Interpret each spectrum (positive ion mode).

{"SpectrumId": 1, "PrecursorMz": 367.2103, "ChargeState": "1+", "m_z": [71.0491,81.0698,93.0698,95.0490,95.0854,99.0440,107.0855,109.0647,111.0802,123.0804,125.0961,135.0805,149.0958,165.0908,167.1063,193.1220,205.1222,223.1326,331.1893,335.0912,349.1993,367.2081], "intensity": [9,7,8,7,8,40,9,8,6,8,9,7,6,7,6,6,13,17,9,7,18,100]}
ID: Mass differences fit H2O to 349.1993, 2 H2O to 331.1893. Small ions: 149.0958 C10H13O+, 135.0805 C9H11O+, 111.0802 C7H11O+, 109.0647 C7H9O+, 107.0855 C8H11+, 99.0440 C5H7O2+, 95.0854 C7H11+, 95.0490 C6H7O+, 93.0698 C7H9+, 81.0698 C6H9+, 71.0491 C4H7O+. Eluted at 4.9 min.

{"SpectrumId": 2, "PrecursorMz": 441.2465, "ChargeState": "1+", "m_z": [55.0545,67.0544,79.0542,81.0699,83.0855,93.0698,95.0854,97.1011,99.0440,107.0854,109.1012,119.0854,125.0960,133.1011,143.1064,151.1115,161.0959,179.1064,189.0909,225.1113,352.1299,441.2464], "intensity": [15,6,9,11,12,6,8,21,8,15,6,6,22,16,6,7,11,9,7,12,10,100], "ion": ["C4H7+","C5H7+","C6H7+","C6H9+","C6H11+","C7H9+","C7H11+","C7H13+","C5H7O2+","C8H11+","C8H13+","C9H11+","","C10H13+","C8H15O2+","C10H15O+","C11H13O+","C11H15O2+","C12H13O2+","C12H17O4+","","C21H38NaO8+ precursor"]}
ID: Tentative composition C21H38NaO8+. Another ion of the same compound would help confirm this. Eluted at 4.9 min.

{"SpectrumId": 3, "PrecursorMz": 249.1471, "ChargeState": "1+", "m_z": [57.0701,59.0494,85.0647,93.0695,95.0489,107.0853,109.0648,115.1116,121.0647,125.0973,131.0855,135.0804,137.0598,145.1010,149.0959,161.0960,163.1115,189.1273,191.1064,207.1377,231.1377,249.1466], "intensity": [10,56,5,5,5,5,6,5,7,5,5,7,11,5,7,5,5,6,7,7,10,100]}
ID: Mass differences fit H2O to 231.1377, C2H2O to 207.1377. Small ions: 163.1115 C11H15O+, 149.0959 C10H13O+, 145.1010 C11H13+, 137.0598 C8H9O2+, 135.0804 C9H11O+, 131.0855 C10H11+, 121.0647 C8H9O+, 115.1116 C7H15O+, 109.0648 C7H9O+, 107.0853 C8H11+, 95.0489 C6H7O+, 93.0695 C7H9+, 85.0647 C5H9O+, 59.0494 C3H7O+, 57.0701 C4H9+. Eluted at 4.9 min.

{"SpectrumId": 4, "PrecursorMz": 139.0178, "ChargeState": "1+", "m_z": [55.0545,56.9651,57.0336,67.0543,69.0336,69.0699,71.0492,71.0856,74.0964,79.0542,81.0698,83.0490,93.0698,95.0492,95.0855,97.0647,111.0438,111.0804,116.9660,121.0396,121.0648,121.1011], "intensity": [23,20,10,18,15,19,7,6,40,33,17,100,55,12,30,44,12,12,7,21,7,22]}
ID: Small ions: 55.0545 C4H7+. Eluted at 4.9 min.

{"SpectrumId": 5, "PrecursorMz": 595.3449, "ChargeState": "1+", "m_z": [59.0494,95.0854,99.0440,107.0855,123.0419,123.0801,125.0960,167.0701,181.0494,189.1126,193.1200,227.1270,335.1830,379.2090,393.2259,421.2151,437.2523,453.2451,479.2601,537.3025,577.3375,595.3472], "intensity": [3,3,4,4,3,3,7,10,3,3,4,4,4,20,5,3,8,5,12,8,6,100], "ion": ["C3H7O+","C7H11+","C5H7O2+","C8H11+","C5H8NaO2+","","","C9H11O3+","C9H9O4+","C9H17O4+","C10H18NaO2+","C12H19O4+","C17H28NaO5+","C19H32NaO6+","C22H33O6+","","C24H37O7+","C22H38NaO8+","C24H40NaO8+","C27H46NaO9+ (loss of C3H6O)","","C30H52NaO10+ precursor"]}
ID: Likely formula C30H52O10 ([M+Na]+, ion C30H52NaO10+). Eluted at 4.9 min.

{"SpectrumId": 6, "PrecursorMz": 171.1490, "ChargeState": "1+", "m_z": [55.0545,69.0699,72.0444,83.0854,84.0443,89.0708,93.0699,97.0075,97.1010,107.0854,111.0440,111.0804,120.0236,125.0959,130.0078,130.0498,130.9664,135.0807,148.0183,148.9769,153.0910,171.1490], "intensity": [4,2,28,9,9,54,3,5,4,5,3,3,4,5,5,18,3,2,12,11,6,100], "ion": ["C4H7+","C5H9+","C3H6NO+ (loss of C6H13N)","C6H11+ (loss of C3H8N2O)","C4H6NO+ (loss of C5H13N)","C3H9N2O+ (loss of C6H10)","C7H9+ (loss of C2H10N2O)","","C7H13+ (loss of C2H6N2O)","C8H11+ (loss of CH8N2O)","","C7H11O+ (loss of C2H8N2)","","","","","","","","","","C9H19N2O+ precursor"]}
ID: Likely formula C9H18N2O ([M+H]+, ion C9H19N2O+). Eluted at 4.9 min.
Structure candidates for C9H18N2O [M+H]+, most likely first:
- 3-Cyclohexyl-1,1-dimethylurea, CN(C)C(=O)NC1CCCCC1 0.14
- not listed 0.86

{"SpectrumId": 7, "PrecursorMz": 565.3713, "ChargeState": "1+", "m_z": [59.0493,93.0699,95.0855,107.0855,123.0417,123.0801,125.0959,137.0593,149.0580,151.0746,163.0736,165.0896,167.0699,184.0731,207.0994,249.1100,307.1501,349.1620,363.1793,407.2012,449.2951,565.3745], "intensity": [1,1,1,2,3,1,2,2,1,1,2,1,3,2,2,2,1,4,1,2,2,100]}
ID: Small ions: 107.0855 C8H11+, 95.0855 C7H11+, 93.0699 C7H9+, 59.0493 C3H7O+. Eluted at 4.9 min.

{"SpectrumId": 8, "PrecursorMz": 577.3337, "ChargeState": "1+", "m_z": [59.0494,81.0698,83.0855,95.0854,97.1011,107.0855,111.0804,123.0803,125.0960,151.0751,175.0967,189.1121,213.1119,227.1273,245.1375,355.2113,373.2224,461.2523,519.2917,541.3005,559.3220,577.3359], "intensity": [4,3,7,4,5,4,5,6,11,6,7,8,5,7,5,4,4,5,4,5,6,100], "ion": ["C3H7O+","C6H9+","C6H11+","C7H11+","C7H13+","C8H11+","C7H11O+","","","C9H11O2+","C8H15O4+","C9H17O4+","C11H17O4+","C12H19O4+","C12H21O5+","C19H31O6+","C19H33O7+","","C27H44NaO8+ (loss of C3H6O)","","C30H48NaO8+ (loss of H2O)","C30H50NaO9+ precursor"]}
ID: Tentative composition C30H50NaO9+. Another ion of the same compound would help confirm this. Eluted at 4.9 min.

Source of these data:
Source given for the study: built environment
Mass spectrometer: Q Exactive
Sample metadata: extract: 50% ethanol; method: C18 positive ESI Q Exactive Plus
Title: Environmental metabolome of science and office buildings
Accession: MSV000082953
